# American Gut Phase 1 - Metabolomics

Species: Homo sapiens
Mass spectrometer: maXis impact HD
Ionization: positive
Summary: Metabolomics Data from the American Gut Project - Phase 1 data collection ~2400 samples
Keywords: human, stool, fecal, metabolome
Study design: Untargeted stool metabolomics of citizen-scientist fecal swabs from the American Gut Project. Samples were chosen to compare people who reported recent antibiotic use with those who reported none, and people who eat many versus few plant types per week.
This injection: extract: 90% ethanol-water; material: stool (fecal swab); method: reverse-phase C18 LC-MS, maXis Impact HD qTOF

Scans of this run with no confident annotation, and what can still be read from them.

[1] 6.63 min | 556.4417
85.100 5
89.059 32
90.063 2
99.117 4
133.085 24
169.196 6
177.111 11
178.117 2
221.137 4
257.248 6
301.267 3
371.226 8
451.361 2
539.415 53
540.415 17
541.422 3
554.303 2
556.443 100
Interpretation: Tentatively Octaethylene glycol monododecyl ether, CCCCCCCCCCCCOCCOCCOCCOCCOCCOCCOCCOCCO or a related isomer (C28H58O9, [M+NH4]+). Confidence 0.63.
Annotated peaks: 85.100 C6H13+ | 89.059 C4H9O2+ | 99.117 C7H15+ | 133.085 C6H13O3+ | 221.137 C10H21O5+ | 371.226 C16H35O9+ | 451.361 C24H51O7+ | 539.415 C28H59O9+ loss of NH3 | 556.443 C28H62NO9+ precursor
Possible structures for C28H58O9 [M+NH4]+ (probability): Octaethylene glycol monododecyl ether, CCCCCCCCCCCCOCCOCCOCCOCCOCCOCCOCCOCCO, p=63% | not listed, p=37%

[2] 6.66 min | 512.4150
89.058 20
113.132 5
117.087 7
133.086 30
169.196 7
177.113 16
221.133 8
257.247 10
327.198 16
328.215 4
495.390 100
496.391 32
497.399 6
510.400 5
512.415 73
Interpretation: Tentatively Dodecylheptaglycol, CCCCCCCCCCCCOCCOCCOCCOCCOCCOCCOCCO or a related isomer (C26H54O8, [M+NH4]+). Class: Organooxygen compounds. Confidence 0.67.
Annotated peaks: 89.058 C4H9O2+ | 113.132 C8H17+ | 133.086 C6H13O3+ | 257.247 C16H33O2+ | 327.198 C14H31O8+ | 495.390 C26H55O8+ loss of NH3 | 512.415 C26H58NO8+ precursor
Possible structures for C26H54O8 [M+NH4]+ (probability): Dodecylheptaglycol, CCCCCCCCCCCCOCCOCCOCCOCCOCCOCCOCCO, p=67% | not listed, p=33%

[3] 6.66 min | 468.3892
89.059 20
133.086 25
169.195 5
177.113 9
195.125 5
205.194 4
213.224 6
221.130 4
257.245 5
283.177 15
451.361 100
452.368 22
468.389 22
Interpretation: Tentatively Hexaethylene glycol monododecyl ether, CCCCCCCCCCCCOCCOCCOCCOCCOCCOCCO or a related isomer (C24H50O7, [M+NH4]+). Class: Organooxygen compounds. Confidence 0.68.
Annotated peaks: 205.194 C15H25+ | 257.245 C16H33O2+ | 451.361 C24H51O7+ loss of NH3 | 468.389 C24H54NO7+ precursor
Possible structures for C24H50O7 [M+NH4]+ (probability): Hexaethylene glycol monododecyl ether, CCCCCCCCCCCCOCCOCCOCCOCCOCCOCCO, p=68% | not listed, p=32%

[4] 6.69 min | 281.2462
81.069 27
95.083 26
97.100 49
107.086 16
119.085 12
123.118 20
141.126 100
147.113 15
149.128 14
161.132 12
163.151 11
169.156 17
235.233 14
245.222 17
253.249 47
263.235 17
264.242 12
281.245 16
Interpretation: Ion formula C18H33O2+; adduct and structure open. A better scan would help confirm this. Confidence 0.97.
Annotated peaks: 81.069 C6H9+ | 97.100 C7H13+ | 107.086 C8H11+ | 119.085 C9H11+ | 141.126 C9H17O+ | 263.235 C18H31O+ loss of H2O | 281.245 C18H33O2+ precursor

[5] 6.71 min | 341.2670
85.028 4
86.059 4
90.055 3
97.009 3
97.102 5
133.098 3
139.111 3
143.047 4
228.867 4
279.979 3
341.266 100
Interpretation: Ion formula probably C20H37O4+. A better scan would help confirm this.

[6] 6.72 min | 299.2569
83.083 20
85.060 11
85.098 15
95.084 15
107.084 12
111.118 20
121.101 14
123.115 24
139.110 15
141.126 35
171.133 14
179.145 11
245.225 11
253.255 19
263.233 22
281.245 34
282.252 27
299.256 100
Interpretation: Ion formula C18H35O3+; adduct and structure open.

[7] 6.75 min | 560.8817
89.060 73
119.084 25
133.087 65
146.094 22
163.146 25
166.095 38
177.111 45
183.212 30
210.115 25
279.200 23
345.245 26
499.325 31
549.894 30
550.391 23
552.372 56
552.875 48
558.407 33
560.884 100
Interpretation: Low-mass fragments fit 119.084 C9H11+, 89.060 C4H9O2+. Commonly read as 89.060 (polyethylene glycol unit), though other structures fit.

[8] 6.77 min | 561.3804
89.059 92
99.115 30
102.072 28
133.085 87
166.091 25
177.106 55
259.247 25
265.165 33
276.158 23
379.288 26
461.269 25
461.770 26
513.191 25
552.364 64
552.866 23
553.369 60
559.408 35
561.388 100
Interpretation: Low-mass fragments fit 89.059 C4H9O2+. Commonly read as 89.059 (polyethylene glycol unit), though other structures fit.

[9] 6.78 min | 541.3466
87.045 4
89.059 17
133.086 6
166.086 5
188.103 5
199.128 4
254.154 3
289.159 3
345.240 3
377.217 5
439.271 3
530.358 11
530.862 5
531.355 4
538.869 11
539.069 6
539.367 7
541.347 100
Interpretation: Low-mass fragments fit 133.086 C6H13O3+, 89.059 C4H9O2+. Commonly read as 133.086 (polyethylene glycol unit), 89.059 (polyethylene glycol unit), though other structures fit.

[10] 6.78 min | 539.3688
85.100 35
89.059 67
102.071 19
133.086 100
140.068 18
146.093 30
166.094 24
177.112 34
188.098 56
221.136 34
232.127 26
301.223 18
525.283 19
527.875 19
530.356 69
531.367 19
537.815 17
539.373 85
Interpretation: Low-mass fragments fit 133.086 C6H13O3+, 89.059 C4H9O2+, 85.100 C6H13+. Commonly read as 133.086 (polyethylene glycol unit), 89.059 (polyethylene glycol unit), though other structures fit.

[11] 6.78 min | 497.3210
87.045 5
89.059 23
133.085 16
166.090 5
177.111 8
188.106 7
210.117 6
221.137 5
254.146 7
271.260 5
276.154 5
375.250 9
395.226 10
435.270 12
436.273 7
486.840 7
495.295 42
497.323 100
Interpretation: Low-mass fragments fit 89.059 C4H9O2+. Commonly read as 89.059 (polyethylene glycol unit), though other structures fit.

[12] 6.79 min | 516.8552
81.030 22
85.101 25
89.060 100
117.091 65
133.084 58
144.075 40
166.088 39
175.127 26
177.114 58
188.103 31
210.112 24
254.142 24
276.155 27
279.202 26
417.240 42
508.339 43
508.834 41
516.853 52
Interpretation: Low-mass fragments fit 144.075 C5H10N3O2+, 117.091 C6H13O2+, 89.060 C4H9O2+, 85.101 C6H13+. Commonly read as 89.060 (polyethylene glycol unit), though other structures fit.

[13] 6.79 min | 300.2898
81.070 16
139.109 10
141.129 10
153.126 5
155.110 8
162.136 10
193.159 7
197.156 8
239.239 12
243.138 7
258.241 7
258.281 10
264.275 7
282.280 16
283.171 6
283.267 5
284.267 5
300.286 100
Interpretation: Ion formula C18H38NO2+; adduct and structure open.

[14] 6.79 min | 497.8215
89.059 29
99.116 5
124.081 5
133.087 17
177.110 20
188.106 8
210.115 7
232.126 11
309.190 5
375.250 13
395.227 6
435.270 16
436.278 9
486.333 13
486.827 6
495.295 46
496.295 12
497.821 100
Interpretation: Low-mass fragments fit 99.116 C7H15+, 89.059 C4H9O2+. Commonly read as 89.059 (polyethylene glycol unit), though other structures fit.

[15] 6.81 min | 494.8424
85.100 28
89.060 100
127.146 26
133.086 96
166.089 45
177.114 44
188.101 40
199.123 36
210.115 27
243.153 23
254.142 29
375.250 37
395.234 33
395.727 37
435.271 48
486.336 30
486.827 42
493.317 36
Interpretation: Low-mass fragments fit 133.086 C6H13O3+, 89.060 C4H9O2+, 85.100 C6H13+. Commonly read as 133.086 (polyethylene glycol unit), 89.060 (polyethylene glycol unit), though other structures fit.

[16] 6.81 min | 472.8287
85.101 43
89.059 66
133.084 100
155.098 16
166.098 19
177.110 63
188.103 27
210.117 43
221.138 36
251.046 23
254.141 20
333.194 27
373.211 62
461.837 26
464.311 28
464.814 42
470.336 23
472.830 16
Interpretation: Low-mass fragments fit 89.059 C4H9O2+, 85.101 C6H13+. Commonly read as 89.059 (polyethylene glycol unit), though other structures fit.

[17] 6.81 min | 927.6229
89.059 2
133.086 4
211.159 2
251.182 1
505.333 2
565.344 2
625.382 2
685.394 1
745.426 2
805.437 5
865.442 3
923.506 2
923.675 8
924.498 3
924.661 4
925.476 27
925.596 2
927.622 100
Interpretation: Low-mass fragments fit 133.086 C6H13O3+, 89.059 C4H9O2+.

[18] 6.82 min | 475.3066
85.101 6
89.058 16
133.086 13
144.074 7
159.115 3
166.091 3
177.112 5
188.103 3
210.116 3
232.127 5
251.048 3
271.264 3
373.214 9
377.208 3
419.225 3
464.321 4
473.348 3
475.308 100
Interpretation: Low-mass fragments fit 133.086 C6H13O3+, 89.058 C4H9O2+, 85.101 C6H13+. Commonly read as 133.086 (polyethylene glycol unit), 89.058 (polyethylene glycol unit), though other structures fit.

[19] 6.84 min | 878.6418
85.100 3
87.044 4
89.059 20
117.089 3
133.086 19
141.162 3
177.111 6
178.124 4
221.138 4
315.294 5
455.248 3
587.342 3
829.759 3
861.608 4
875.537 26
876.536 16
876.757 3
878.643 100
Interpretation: Ion formula probably C43H92NO16+. Confidence 0.56.
Annotated peaks: 85.100 C6H13+ | 87.044 C4H7O2+ | 89.059 C4H9O2+ | 133.086 C6H13O3+ | 141.162 C10H21+ | 221.138 C10H21O5+ | 455.248 C20H39O11+ | 861.608 C43H89O16+ loss of NH3 | 878.643 C43H92NO16+ precursor
Possible structures for C43H88O16 [M+NH4]+ (probability): CCCCCCCCCCCCCOCCOCCOCCOCCOCCOCCOCCOCCOCCOCCOCCOCCOCCOCCOCCO, p=16% | not listed, p=84%

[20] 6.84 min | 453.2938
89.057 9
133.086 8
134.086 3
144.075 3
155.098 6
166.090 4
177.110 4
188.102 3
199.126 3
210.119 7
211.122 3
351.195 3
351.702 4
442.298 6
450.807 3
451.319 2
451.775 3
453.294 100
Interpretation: Low-mass fragments fit 144.075 C5H10N3O2+, 133.086 C6H13O3+. Commonly read as 133.086 (polyethylene glycol unit), though other structures fit.

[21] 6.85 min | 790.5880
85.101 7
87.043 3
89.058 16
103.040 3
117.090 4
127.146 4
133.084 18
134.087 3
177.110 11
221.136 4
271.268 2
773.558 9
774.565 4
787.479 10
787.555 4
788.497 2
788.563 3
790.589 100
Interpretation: Ion formula probably C39H84NO14+.

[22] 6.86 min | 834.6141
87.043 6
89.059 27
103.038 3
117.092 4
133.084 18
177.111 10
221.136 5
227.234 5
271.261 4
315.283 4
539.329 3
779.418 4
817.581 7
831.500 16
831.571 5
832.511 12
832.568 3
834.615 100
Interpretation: Ion formula probably C41H88NO15+. Class: Organooxygen compounds. Confidence 0.67.
Annotated peaks: 87.043 C4H7O2+ | 89.059 C4H9O2+ | 103.038 C4H7O3+ | 133.084 C6H13O3+ | 221.136 C10H21O5+ | 227.234 C15H31O+ | 271.261 C17H35O2+ | 817.581 C41H85O15+ loss of NH3 | 834.615 C41H88NO15+ precursor
Possible structures for C41H84O15 [M+NH4]+ (probability): CCCCCCCCCCCCCOCCOCCOCCOCCOCCOCCOCCOCCOCCOCCOCCOCCOCCOCCO, p=32% | not listed, p=68%

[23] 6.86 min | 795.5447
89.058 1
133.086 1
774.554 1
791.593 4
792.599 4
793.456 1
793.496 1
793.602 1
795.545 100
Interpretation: Ion formula probably C39H80NaO14+. This ion alone may not settle the call.

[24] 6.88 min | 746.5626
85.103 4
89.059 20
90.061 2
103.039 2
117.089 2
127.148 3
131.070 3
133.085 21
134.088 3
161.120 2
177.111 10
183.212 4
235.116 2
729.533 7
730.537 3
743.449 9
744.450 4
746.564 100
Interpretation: Likely formula C37H76O13 ([M+NH4]+, ion C37H80NO13+). Confidence 0.74.
Annotated peaks: 89.059 C4H9O2+ | 103.039 C4H7O3+ | 127.148 C9H19+ | 131.070 C6H11O3+ | 133.085 C6H13O3+ | 235.116 C10H19O6+ | 729.533 C37H77O13+ loss of NH3 | 746.564 C37H80NO13+ precursor
Possible structures for C37H76O13 [M+NH4]+ (probability): CCCCCCCCCCCCCOCCOCCOCCOCCOCCOCCOCCOCCOCCOCCOCCOCCO, p=30% | CC(C)CCCCCCCCCCOCCOCCOCCOCCOCCOCCOCCOCCOCCOCCOCCOCCO, p=8% | not listed, p=62%

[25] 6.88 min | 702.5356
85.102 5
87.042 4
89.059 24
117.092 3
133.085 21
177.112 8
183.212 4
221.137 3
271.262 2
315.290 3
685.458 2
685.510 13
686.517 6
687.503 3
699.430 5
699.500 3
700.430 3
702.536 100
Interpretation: Tentatively CCCCCCCCCCCCCOCCOCCOCCOCCOCCOCCOCCOCCOCCOCCOCCO or a related isomer (C35H72O12, [M+NH4]+). Class: Organooxygen compounds. Confidence 0.51.
Annotated peaks: 89.059 C4H9O2+ | 133.085 C6H13O3+ | 221.137 C10H21O5+ | 271.262 C17H35O2+ | 315.290 C22H37N+• | 685.510 C35H73O12+ loss of NH3 | 702.536 C35H76NO12+ precursor
Possible structures for C35H72O12 [M+NH4]+ (probability): CCCCCCCCCCCCCOCCOCCOCCOCCOCCOCCOCCOCCOCCOCCOCCO, p=41% | CC(C)CCCCCCCCCCOCCOCCOCCOCCOCCOCCOCCOCCOCCOCCOCCO, p=7% | not listed, p=52%
